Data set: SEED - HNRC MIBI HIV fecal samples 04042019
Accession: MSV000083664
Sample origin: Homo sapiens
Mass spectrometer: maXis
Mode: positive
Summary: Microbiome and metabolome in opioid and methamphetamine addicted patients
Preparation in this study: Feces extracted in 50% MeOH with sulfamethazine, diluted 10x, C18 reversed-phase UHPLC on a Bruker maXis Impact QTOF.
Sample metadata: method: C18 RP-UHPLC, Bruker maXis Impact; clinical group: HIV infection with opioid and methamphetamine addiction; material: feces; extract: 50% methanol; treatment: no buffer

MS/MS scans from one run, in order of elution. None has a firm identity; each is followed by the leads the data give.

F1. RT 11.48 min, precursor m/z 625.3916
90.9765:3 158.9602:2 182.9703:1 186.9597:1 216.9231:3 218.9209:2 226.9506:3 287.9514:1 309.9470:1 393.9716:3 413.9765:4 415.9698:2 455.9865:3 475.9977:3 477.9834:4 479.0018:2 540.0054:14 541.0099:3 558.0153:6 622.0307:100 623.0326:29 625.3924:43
Composition C32H58NaO10+; not identified further. This ion alone may not settle the call. Much of the strong signal is not assigned to this ion.

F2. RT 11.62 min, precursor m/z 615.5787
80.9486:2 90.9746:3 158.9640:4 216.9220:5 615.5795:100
Reads as inorganic or metal-containing ion. Confidence 0.80.

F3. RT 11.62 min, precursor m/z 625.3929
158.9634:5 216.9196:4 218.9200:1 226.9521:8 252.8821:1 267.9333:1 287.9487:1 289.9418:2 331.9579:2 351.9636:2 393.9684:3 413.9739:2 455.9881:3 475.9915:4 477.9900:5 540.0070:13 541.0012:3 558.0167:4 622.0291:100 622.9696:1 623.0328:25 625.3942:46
Ion formula probably C32H58NaO10+. This ion alone may not settle the call. Much of the strong signal is not assigned to this ion.

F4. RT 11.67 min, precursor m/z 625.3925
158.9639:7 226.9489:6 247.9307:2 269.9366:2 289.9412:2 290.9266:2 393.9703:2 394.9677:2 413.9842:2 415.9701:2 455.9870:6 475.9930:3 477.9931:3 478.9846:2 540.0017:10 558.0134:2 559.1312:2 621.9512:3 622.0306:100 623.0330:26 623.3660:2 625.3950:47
Composition C32H58NaO10+; not identified further. This ion alone may not settle the call. Much of the strong signal is not assigned to this ion.

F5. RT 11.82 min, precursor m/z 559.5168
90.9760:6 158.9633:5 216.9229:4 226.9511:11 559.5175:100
Reads as inorganic or metal-containing ion. Confidence 0.80.

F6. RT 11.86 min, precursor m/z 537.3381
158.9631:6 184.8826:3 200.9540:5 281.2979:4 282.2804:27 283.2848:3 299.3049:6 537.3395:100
Ion formula probably C30H49O8+. A better scan would help confirm this.

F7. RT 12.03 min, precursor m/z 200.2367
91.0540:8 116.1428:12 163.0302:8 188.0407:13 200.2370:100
Composition C13H30N+; not identified further.

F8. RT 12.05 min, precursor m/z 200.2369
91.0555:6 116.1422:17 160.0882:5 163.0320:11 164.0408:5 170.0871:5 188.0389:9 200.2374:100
Ion formula probably C13H30N+. A better scan would help confirm this.

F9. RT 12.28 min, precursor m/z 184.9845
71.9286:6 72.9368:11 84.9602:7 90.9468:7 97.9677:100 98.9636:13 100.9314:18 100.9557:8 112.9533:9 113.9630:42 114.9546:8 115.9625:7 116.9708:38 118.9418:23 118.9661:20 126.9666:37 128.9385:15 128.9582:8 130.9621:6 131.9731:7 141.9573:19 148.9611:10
Reads as inorganic or metal-containing ion. Confidence 0.80.

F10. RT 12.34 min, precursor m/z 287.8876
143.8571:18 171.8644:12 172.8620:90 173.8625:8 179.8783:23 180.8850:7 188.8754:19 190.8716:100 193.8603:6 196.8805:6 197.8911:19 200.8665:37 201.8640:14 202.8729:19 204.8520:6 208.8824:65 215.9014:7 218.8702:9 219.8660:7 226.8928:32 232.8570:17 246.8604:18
Reads as inorganic or metal-containing ion. Confidence 0.80.

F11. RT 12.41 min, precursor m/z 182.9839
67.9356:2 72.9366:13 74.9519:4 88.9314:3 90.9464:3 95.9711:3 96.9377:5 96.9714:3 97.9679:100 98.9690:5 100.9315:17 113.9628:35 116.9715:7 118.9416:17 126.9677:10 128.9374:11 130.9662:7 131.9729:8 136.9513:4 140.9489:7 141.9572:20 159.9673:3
Reads as inorganic or metal-containing ion. Confidence 0.80.

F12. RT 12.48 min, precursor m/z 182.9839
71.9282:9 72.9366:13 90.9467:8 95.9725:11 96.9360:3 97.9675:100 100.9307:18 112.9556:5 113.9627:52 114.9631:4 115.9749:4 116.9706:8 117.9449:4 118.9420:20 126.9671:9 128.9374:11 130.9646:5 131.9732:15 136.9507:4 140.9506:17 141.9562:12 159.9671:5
Reads as inorganic or metal-containing ion. Confidence 0.80.
